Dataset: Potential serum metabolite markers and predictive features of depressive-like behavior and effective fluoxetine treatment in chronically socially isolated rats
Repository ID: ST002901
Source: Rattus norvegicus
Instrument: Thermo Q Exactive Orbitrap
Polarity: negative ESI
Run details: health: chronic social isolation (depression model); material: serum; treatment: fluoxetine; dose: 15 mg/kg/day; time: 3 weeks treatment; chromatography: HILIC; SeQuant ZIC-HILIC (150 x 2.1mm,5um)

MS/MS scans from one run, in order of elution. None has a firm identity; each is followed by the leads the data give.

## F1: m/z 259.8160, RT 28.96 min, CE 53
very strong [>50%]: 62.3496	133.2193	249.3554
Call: Reads as inorganic or metal-containing ion. A better scan would help confirm this. Estimated probability 0.78.

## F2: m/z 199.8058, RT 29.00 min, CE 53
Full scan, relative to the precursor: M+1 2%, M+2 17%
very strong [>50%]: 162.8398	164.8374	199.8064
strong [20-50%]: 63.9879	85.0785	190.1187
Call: Reads as inorganic or metal-containing ion. Estimated probability 0.65.

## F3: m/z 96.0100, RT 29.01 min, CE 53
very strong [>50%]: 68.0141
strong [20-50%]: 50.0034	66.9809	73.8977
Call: Best ion formula, uncertain: C4H2NO2-. Estimated probability 0.54.
Assigned peaks: 50.0034 C3N- (loss of CH2O2); 68.0141 C3H2NO- (loss of CO)

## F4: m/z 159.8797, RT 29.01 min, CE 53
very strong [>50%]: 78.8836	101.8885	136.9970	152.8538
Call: Reads as inorganic or metal-containing ion. Estimated probability 0.65.

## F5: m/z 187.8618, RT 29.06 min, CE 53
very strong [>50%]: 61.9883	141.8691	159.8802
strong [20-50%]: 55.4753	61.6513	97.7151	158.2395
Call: Reads as inorganic or metal-containing ion. Estimated probability 0.80.

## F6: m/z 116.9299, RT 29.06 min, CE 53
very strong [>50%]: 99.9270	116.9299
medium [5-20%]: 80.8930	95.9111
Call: Reads as inorganic or metal-containing ion. A better scan would help confirm this. Estimated probability 0.78. The spectrum may be mixed.

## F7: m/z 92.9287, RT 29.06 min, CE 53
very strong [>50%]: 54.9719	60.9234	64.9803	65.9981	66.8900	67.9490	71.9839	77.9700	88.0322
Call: Reads as inorganic or metal-containing ion. Estimated probability 0.65.

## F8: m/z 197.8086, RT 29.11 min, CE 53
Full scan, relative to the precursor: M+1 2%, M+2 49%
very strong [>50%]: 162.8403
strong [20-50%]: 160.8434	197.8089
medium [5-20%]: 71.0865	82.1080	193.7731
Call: Reads as inorganic or metal-containing ion. Estimated probability 0.65.
